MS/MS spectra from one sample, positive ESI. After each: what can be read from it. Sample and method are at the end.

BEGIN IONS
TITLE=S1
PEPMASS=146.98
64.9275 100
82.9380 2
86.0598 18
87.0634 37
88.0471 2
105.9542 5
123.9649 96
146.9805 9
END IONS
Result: Reads as inorganic or metal-containing ion. Retention 504 s.

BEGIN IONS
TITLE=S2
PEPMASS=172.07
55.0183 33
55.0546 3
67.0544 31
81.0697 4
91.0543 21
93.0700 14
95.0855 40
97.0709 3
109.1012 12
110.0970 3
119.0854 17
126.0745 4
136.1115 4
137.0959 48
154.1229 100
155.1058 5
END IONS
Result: No confident formula. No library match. Retention 504 s.

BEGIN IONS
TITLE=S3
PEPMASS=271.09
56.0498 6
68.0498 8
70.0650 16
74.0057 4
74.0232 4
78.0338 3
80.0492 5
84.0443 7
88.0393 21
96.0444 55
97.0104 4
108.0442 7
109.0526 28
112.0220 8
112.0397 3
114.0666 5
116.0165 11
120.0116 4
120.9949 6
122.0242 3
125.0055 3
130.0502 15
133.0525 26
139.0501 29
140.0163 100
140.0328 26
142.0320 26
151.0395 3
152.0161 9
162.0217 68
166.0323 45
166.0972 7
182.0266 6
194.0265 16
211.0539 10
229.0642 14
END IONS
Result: Fragments with one fitting formula: 166.0972 C8H12N3O+, 130.0502 C5H8NO3+, 114.0666 C4H8N3O+, 108.0442 C6H6NO+, 96.0444 C5H6NO+, 88.0393 C3H6NO2+, 84.0443 C4H6NO+, 80.0492 C5H6N+, 70.0650 C4H8N+, 68.0498 C4H6N+, 56.0498 C3H6N+. Commonly read as 70.0650 (proline immonium), though other structures fit. No confident formula. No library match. Retention 504 s.

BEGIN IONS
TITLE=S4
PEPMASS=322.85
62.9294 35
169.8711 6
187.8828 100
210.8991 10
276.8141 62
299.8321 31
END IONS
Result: Reads as inorganic or metal-containing ion. Retention 504 s.

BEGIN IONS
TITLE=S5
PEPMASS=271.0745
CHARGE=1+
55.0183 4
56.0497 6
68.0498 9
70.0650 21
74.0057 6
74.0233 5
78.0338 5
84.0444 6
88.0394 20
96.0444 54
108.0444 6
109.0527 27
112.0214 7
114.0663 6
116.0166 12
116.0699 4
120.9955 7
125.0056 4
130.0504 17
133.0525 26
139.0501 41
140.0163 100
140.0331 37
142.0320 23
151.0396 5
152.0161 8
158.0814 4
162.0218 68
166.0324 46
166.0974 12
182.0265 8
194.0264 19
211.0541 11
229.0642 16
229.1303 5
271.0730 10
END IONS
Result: Fragments with one fitting formula: 139.0501 C6H7N2O2+, 130.0504 C5H8NO3+, 108.0444 C6H6NO+, 96.0444 C5H6NO+, 88.0394 C3H6NO2+, 84.0444 C4H6NO+, 70.0650 C4H8N+, 68.0498 C4H6N+, 56.0497 C3H6N+. Commonly read as 70.0650 (proline immonium), though other structures fit. No confident formula. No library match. Retention 505 s.

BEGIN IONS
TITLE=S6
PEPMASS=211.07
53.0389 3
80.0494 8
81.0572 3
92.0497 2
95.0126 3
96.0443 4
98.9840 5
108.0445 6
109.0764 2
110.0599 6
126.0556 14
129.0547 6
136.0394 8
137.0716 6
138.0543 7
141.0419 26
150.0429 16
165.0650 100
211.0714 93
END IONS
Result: Fragments with one fitting formula: 129.0547 C6H9O3+, 110.0599 C6H8NO+, 108.0445 C6H6NO+, 80.0494 C5H6N+. No confident formula. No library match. Retention 505 s.

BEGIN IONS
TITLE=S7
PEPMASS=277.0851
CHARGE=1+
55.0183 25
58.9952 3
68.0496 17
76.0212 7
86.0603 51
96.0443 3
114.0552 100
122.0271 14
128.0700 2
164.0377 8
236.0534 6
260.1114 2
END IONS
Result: Fragments with one fitting formula: 114.0552 C5H8NO2+, 86.0603 C4H8NO+, 68.0496 C4H6N+, 55.0183 C3H3O+. No confident formula. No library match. Retention 505 s.

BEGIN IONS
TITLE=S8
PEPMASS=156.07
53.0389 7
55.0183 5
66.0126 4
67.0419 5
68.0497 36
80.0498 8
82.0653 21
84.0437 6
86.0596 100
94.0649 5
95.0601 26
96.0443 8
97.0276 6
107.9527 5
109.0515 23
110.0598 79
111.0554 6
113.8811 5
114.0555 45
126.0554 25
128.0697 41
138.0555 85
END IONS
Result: Fragments with one fitting formula: 95.0601 C5H7N2+, 82.0653 C5H8N+, 80.0498 C5H6N+. No confident formula. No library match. Retention 505 s.

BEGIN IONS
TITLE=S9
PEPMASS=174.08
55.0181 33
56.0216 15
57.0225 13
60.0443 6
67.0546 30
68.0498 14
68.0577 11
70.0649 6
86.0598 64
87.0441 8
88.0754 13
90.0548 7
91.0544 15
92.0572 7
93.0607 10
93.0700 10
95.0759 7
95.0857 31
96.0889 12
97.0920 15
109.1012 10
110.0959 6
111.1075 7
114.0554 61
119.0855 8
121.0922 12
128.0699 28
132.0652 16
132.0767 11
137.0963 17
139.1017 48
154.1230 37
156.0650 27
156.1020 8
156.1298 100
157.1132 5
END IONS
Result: Fragments with one fitting formula: 109.1012 C8H13+, 95.0857 C7H11+, 93.0700 C7H9+, 70.0649 C4H8N+, 68.0498 C4H6N+, 67.0546 C5H7+. No confident formula. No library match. Retention 506 s.

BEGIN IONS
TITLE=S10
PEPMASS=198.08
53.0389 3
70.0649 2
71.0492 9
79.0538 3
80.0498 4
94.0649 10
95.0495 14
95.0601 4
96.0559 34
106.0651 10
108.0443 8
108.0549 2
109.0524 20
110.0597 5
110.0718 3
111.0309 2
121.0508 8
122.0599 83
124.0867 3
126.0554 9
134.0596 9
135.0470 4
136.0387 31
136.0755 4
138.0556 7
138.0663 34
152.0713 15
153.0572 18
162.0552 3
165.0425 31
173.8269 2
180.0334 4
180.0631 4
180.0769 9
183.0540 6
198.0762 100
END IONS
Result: Fragments with one fitting formula: 122.0599 C7H8NO+, 121.0508 C5H5N4+, 106.0651 C7H8N+, 96.0559 C4H6N3+, 94.0649 C6H8N+. No confident formula. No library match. Retention 506 s.

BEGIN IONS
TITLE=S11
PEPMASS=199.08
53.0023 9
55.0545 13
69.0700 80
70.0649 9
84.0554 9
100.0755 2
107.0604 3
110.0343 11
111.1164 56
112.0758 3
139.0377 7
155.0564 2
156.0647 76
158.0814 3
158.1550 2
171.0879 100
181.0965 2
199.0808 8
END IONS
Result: Fragments with one fitting formula: 111.1164 C8H15+, 84.0554 C3H6N3+, 69.0700 C5H9+, 55.0545 C4H7+. No confident formula. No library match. Retention 506 s.

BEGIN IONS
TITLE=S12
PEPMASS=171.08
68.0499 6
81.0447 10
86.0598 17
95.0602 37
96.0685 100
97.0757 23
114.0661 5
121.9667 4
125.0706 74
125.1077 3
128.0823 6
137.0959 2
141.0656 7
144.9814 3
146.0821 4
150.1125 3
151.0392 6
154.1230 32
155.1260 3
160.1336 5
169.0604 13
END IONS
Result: No confident formula. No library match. Retention 506 s.

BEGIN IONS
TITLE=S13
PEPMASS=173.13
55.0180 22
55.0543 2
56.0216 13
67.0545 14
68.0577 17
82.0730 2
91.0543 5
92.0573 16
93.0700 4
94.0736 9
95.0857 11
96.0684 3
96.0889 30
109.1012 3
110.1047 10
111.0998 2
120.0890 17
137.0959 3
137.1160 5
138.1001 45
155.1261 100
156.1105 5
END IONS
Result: Fragments with one fitting formula: 95.0857 C7H11+, 67.0545 C5H7+, 55.0180 C3H3O+. No confident formula. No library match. Retention 507 s.

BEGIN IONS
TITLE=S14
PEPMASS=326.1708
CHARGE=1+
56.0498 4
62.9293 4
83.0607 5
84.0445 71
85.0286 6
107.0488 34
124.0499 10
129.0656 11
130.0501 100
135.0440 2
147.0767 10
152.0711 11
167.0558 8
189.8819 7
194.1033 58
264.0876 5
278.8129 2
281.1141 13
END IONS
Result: Fragments with one fitting formula: 152.0711 C8H10NO2+, 147.0767 C5H11N2O3+, 130.0501 C5H8NO3+, 129.0656 C5H9N2O2+, 107.0488 C7H7O+, 85.0286 C4H5O2+, 84.0445 C4H6NO+, 83.0607 C4H7N2+. Commonly read as 84.0445 (glutamate or glutamine fragment), though other structures fit. No confident formula. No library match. Retention 507 s.

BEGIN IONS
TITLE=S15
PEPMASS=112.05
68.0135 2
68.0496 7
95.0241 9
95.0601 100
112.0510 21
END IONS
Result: Fragments with one fitting formula: 95.0241 C4H3N2O+, 68.0496 C4H6N+. No confident formula. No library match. Retention 507 s.

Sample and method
Organism or sample type: Homo sapiens
Mass spectrometer: Q Exactive
Material: urine
Method: pHILIC, Q Exactive, positive mode MS/MS
Smoking: NonSmoker
Clinical group: resistant hypertension patients
Extract: chloroform/methanol/water (1:3:1)
Title: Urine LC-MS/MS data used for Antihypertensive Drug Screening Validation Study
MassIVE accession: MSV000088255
